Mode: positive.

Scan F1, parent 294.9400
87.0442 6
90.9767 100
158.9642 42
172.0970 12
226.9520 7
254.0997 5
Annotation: Likely inorganic or metal-containing ion. (p = 0.80). It comes off at 456 s.

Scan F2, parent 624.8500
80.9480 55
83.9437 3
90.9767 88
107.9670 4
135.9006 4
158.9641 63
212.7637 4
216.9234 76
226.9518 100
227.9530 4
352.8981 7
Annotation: Likely inorganic or metal-containing ion. (p = 0.80). It comes off at 464 s.

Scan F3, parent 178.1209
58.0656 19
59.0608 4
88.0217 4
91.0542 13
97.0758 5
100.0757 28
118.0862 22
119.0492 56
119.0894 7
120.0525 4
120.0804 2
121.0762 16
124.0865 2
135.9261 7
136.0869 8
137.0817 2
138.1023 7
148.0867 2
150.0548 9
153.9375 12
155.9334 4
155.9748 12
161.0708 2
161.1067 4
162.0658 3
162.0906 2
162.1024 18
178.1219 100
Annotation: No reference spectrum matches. No confident formula. Small ions: 162.1024 C9H12N3+, 138.1023 C7H12N3+, 121.0762 C7H9N2+, 91.0542 C7H7+, 59.0608 C2H7N2+, 58.0656 C3H8N+. Commonly read as 91.0542 (benzyl or tropylium), though other structures fit. It comes off at 463 s.

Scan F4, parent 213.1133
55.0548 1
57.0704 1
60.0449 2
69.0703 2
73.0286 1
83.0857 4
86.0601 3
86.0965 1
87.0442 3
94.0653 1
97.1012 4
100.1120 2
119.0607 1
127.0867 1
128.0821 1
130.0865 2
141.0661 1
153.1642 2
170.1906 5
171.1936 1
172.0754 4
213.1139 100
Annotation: Ion formula probably C12H13N4+. Another ion of the same compound would help confirm this. It comes off at 463 s.

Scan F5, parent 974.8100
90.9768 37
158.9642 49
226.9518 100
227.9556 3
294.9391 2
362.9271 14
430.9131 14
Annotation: Probably not a sample metabolite as such: salt cluster ion, C14H10O24F6Na13+. (p = 0.88). It comes off at 461 s.

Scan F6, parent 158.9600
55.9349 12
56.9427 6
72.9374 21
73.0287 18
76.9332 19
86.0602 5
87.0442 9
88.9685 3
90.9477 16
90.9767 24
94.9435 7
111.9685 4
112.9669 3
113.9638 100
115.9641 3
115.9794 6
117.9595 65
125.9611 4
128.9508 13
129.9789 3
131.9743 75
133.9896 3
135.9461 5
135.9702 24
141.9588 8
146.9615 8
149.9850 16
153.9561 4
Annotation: Likely inorganic or metal-containing ion. (p = 0.80). It comes off at 465 s.

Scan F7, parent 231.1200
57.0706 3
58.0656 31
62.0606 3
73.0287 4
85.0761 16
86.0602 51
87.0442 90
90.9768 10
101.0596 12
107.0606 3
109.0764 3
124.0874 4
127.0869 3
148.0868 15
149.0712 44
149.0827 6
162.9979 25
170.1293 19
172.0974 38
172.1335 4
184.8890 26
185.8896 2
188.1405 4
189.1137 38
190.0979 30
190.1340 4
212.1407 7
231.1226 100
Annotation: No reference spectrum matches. No confident formula. Small ions: 172.0974 C8H14NO3+, 148.0868 C8H10N3+, 86.0602 C4H8NO+, 85.0761 C4H9N2+. It comes off at 461 s.

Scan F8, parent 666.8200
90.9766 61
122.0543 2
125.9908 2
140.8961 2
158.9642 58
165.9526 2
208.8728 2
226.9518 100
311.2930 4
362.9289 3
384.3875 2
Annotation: Likely inorganic or metal-containing ion. (p = 0.80). It comes off at 460 s.

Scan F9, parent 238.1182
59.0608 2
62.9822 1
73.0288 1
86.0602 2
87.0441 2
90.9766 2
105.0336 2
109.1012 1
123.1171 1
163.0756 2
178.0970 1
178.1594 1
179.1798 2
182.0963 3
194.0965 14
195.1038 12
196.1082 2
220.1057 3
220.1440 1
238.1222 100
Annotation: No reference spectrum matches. No confident formula. Small ions: 87.0441 C4H7O2+, 86.0602 C4H8NO+, 59.0608 C2H7N2+. It comes off at 462 s.

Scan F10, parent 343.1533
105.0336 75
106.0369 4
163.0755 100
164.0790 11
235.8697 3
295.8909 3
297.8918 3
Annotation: Tentatively Di(propylene glycol) dibenzoate, CC(COCC(C)OC(=O)c1ccccc1)OC(=O)c1ccccc1 (C20H22O5, [M+H]+). (p = 0.61). It comes off at 465 s.
Structure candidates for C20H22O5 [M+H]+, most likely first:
- Di(propylene glycol) dibenzoate, CC(COCC(C)OC(=O)c1ccccc1)OC(=O)c1ccccc1: 61%
- 2-(2-benzoyloxypropoxy)propyl benzoate, CC(COC(=O)c1ccccc1)OCC(C)OC(=O)c1ccccc1: 11%
- 3-(3-benzoyloxypropoxy)propyl benzoate, O=C(OCCCOCCCOC(=O)c1ccccc1)c1ccccc1: 10%
- 2-(1-benzoyloxypropan-2-yloxy)propyl benzoate, CC(COC(=O)c1ccccc1)OC(C)COC(=O)c1ccccc1: 9%
- other: 9%

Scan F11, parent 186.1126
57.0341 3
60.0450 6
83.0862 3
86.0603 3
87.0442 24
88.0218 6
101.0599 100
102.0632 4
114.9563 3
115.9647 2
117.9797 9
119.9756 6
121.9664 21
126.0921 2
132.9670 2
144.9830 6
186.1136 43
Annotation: Ion formula probably C9H16NO3+. (p = 0.63). It comes off at 459 s.

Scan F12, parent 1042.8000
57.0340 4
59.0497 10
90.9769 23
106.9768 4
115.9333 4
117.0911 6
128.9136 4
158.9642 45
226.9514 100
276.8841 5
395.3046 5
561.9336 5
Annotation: Probably not a sample metabolite as such: salt cluster ion, C15H11O26F6Na14+. This scan alone may not settle the call. (p = 0.89). It comes off at 459 s.

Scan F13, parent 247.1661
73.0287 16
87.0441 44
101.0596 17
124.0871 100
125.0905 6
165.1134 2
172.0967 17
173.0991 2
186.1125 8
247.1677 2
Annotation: Ion formula probably C12H19N6+. Another ion of the same compound would help confirm this. (p = 0.60). It comes off at 458 s.

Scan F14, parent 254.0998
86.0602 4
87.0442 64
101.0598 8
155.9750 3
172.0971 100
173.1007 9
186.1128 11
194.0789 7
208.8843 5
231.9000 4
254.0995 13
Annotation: Tentatively 2-[acetyl(2-acetyloxyethyl)amino]ethyl acetate, CC(=O)OCCN(CCOC(C)=O)C(C)=O (C10H17NO5, [M+Na]+). Likely class: Carboxylic acids and derivatives. (p = 0.65). It comes off at 465 s.
Structure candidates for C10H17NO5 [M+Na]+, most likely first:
- 2-[acetyl(2-acetyloxyethyl)amino]ethyl acetate, CC(=O)OCCN(CCOC(C)=O)C(C)=O: 65%
- other: 35%

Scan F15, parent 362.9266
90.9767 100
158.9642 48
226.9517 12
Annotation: Probably not a sample metabolite as such: salt cluster ion, C5H5O10Na6+. (p = 0.94). It comes off at 462 s.

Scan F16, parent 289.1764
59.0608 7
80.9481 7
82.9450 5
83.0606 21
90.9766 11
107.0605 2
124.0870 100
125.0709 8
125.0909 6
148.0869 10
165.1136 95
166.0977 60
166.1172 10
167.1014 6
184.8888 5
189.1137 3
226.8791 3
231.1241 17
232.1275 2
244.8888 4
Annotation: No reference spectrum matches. Tentative formulas, best first: C14H21N6O+ (67% of fragment height). Small ions: 83.0606 C4H7N2+, 59.0608 C2H7N2+. It comes off at 464 s.

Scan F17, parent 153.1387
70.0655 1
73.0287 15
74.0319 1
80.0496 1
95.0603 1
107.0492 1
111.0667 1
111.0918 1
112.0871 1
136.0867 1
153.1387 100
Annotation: Ion formula probably C9H17N2+. It comes off at 462 s.

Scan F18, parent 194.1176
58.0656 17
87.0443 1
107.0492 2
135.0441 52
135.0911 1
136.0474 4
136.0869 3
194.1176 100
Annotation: [M]+ of C11H16NO2; a weak lead is (4-carboxyphenyl)methyl-trimethylazanium, C[N+](C)(C)Cc1ccc(C(=O)O)cc1 or something close to it. (p = 0.52). It comes off at 463 s.
Structure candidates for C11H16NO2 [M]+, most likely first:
- (4-carboxyphenyl)methyl-trimethylazanium, C[N+](C)(C)Cc1ccc(C(=O)O)cc1: 34%
- (3-carboxyphenyl)methyl-trimethylazanium, C[N+](C)(C)Cc1cccc(C(=O)O)c1: 6%
- other: 60%

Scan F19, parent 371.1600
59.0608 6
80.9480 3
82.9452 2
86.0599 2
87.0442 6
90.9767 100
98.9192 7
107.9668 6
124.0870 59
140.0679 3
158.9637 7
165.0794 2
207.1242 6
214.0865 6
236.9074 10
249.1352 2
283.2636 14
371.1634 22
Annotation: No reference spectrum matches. No confident formula. Small ions: 87.0442 C4H7O2+, 59.0608 C2H7N2+. It comes off at 463 s.

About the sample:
Source: Homo sapiens
Instrument: Q Exactive
Material: oral cavity swab
Method: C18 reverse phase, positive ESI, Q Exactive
Time: day 2
Extract: ethanol-water (9:1)
Accession: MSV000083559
